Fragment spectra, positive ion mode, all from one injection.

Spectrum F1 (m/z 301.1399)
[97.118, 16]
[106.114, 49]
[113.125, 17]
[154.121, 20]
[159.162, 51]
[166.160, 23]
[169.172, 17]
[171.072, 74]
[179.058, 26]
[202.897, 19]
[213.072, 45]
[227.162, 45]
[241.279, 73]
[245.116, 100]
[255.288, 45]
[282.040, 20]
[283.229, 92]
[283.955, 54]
Tentative composition C16H22NaO4+. tR 1086 s.

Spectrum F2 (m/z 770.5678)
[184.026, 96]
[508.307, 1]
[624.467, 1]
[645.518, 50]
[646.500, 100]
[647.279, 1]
Tentative composition C43H81NO8P+. A better scan would help confirm this. tR 1093 s.

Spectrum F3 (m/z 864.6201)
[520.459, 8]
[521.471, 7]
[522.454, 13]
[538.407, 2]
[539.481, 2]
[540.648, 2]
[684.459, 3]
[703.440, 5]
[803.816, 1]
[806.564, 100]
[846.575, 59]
A weak lead: Hex2Cer 34:1;O2, C46H87NO13, [M+H]+. The selected precursor is its M+2 isotope peak. tR 1099 s.

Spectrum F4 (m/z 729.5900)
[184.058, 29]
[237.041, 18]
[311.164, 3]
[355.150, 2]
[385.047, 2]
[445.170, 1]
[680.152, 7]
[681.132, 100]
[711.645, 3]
Tentative composition C41H82N2O6P+. A better scan would help confirm this. Much of the strong signal is not assigned to this ion. tR 1113 s.

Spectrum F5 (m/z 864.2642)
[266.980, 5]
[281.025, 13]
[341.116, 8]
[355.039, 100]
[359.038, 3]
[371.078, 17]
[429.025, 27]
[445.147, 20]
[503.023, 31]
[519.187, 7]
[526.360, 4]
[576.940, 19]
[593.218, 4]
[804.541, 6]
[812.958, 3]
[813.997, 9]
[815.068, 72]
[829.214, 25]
Reads as siloxane background ion. A better scan would help confirm this. tR 1125 s.

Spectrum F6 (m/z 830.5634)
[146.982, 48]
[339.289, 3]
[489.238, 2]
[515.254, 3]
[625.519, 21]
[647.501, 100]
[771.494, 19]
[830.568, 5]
C46H82NNaO8P+; most likely C46H82NO8P as [M+Na]+. No structure assigned. Likely class: Glycerophospholipids. tR 1131 s.
Peaks: 830.568 precursor | 771.494 C43H73NaO8P+ loss of C3H9N | 625.519 C41H69O4+ | 146.982 C2H5NaO4P+

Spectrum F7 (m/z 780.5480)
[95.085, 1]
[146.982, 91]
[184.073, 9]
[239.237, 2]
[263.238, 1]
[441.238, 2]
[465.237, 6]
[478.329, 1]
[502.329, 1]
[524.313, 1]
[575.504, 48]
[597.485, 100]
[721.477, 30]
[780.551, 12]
C42H80NNaO8P+; most likely C42H80NO8P as [M+Na]+. No structure assigned. Likely class: Glycerophospholipids. tR 1144 s.
Peaks: 780.551 precursor | 721.477 C39H71NaO8P+ loss of C3H9N | 575.504 C37H67O4+ | 465.237 C23H39NaO6P+ | 146.982 C2H5NaO4P+

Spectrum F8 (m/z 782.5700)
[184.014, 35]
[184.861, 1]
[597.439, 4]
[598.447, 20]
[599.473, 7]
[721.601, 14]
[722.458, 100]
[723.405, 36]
Tentative composition C44H81NO8P+. A better scan would help confirm this. Much of the strong signal is not assigned to this ion. tR 1148 s.

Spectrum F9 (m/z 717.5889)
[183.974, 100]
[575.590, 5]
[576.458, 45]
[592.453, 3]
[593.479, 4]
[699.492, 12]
Tentative composition C40H82N2O6P+. A better scan would help confirm this. tR 1160 s.

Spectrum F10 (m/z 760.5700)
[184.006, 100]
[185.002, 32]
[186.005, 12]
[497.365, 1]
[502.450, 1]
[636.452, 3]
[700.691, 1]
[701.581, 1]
Tentative composition C45H78NO8+. A better scan would help confirm this. Much of the strong signal is not assigned to this ion. tR 1160 s.

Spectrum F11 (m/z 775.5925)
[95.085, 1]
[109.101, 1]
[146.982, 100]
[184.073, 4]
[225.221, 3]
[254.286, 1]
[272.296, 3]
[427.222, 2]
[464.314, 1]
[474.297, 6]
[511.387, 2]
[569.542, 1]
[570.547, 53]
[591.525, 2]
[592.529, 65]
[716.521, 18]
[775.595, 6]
Tentative composition C42H84N2O8P+. A better scan would help confirm this. tR 1164 s.
Peaks: 775.595 precursor | 716.521 C39H75NO8P+ loss of C3H9N | 592.529 C37H70NO4+ | 474.297 C24H45NO6P+

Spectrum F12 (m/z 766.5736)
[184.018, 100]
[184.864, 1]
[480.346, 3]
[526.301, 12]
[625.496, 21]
Tentative composition C44H81NO7P+. A better scan would help confirm this. Much of the strong signal is not assigned to this ion. tR 1176 s.

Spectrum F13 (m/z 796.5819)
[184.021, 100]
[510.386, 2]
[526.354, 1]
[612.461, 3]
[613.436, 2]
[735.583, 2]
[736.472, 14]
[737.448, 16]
Tentative composition C45H83NO8P+. tR 1180 s.

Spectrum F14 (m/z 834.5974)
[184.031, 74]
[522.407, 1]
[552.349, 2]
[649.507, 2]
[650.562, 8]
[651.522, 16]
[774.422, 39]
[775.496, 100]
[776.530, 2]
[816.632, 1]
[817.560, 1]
Tentative composition C48H85NO8P+. A better scan would help confirm this. Much of the strong signal is not assigned to this ion. tR 1187 s.

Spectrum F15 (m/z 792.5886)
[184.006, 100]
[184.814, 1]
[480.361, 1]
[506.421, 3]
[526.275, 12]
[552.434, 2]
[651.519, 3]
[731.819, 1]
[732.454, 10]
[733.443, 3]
Tentative composition C46H83NO7P+. Likely class: Glycerophospholipids. A better scan would help confirm this. tR 1191 s.

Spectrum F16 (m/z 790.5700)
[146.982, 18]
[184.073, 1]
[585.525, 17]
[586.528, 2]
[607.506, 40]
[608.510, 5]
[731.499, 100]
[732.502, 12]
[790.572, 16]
C44H82NNaO7P+; most likely C44H82NO7P as [M+Na]+. No structure assigned. Likely class: Glycerophospholipids. tR 1196 s.
Peaks: 790.572 precursor | 731.499 C41H73NaO7P+ loss of C3H9N | 585.525 C39H69O3+ | 146.982 C2H5NaO4P+

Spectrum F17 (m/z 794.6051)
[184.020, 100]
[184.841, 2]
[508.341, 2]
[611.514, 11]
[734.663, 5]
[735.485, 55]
Tentative composition C46H85NO7P+. A better scan would help confirm this. Much of the strong signal is not assigned to this ion. tR 1200 s.

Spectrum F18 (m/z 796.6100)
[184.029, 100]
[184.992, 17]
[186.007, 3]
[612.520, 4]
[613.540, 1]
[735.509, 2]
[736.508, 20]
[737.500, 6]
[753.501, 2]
A weak lead: PC 38:3, C46H86NO8P, [M+H-H2O]+. The selected precursor is its M+2 isotope peak. tR 1202 s.

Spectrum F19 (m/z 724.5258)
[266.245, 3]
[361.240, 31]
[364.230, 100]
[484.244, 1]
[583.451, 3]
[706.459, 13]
A weak lead: PE 36:3, C41H76NO8P, [M+H-H2O]+. A better scan would help confirm this. tR 1206 s.
Peaks: 361.240 C25H31NO+•

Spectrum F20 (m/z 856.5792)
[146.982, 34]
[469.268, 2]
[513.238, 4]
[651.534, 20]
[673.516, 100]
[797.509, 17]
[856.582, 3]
A weak lead: PC 40:6, C48H84NO8P, [M+Na]+. tR 1212 s.
Peaks: 856.582 precursor | 797.509 C45H75NaO8P+ loss of C3H9N | 651.534 C43H71O4+ | 513.238 C27H39NaO6P+ | 146.982 C2H5NaO4P+

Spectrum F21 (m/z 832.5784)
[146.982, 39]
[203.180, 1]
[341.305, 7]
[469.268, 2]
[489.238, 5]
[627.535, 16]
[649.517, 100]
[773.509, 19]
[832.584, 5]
A weak lead: PC 38:4, C46H84NO8P, [M+Na]+. tR 1239 s.
Peaks: 832.584 precursor | 773.509 C43H75NaO8P+ loss of C3H9N | 627.535 C41H71O4+ | 489.238 C25H39NaO6P+ | 341.305 C21H41O3+ | 146.982 C2H5NaO4P+

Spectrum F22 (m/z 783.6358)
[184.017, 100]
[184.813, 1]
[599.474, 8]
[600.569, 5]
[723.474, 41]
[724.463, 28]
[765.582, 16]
Probably SM 40:3;O2, C45H87N2O6P, as [M+H]+. A better scan would help confirm this. tR 1241 s.
Peaks: 600.569 C40H74NO2+

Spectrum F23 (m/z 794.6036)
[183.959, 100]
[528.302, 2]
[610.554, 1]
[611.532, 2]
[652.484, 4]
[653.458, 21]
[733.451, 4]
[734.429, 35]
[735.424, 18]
Tentative composition C46H85NO7P+. A better scan would help confirm this. Much of the strong signal is not assigned to this ion. tR 1247 s.

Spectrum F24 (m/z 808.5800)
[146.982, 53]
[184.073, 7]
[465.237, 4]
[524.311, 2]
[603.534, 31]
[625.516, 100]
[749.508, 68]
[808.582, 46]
Tentative composition C44H84NNaO8P+. Likely class: Glycerophospholipids. tR 1259 s.
Peaks: 808.582 precursor | 749.508 C41H75NaO8P+ loss of C3H9N | 603.534 C39H71O4+ | 146.982 C2H5NaO4P+

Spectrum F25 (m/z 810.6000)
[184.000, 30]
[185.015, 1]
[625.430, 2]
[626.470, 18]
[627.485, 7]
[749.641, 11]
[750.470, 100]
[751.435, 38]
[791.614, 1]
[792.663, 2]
Composition C46H85NO8P+; not identified further. A better scan would help confirm this. Much of the strong signal is not assigned to this ion. tR 1261 s.

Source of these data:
Acquired on: LTQ Velos ETD
Preparation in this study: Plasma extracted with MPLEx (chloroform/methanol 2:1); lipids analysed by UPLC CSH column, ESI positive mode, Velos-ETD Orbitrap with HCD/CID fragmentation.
Run type: pooled QC
Method: LC-MS/MS lipidomics, positive mode
Data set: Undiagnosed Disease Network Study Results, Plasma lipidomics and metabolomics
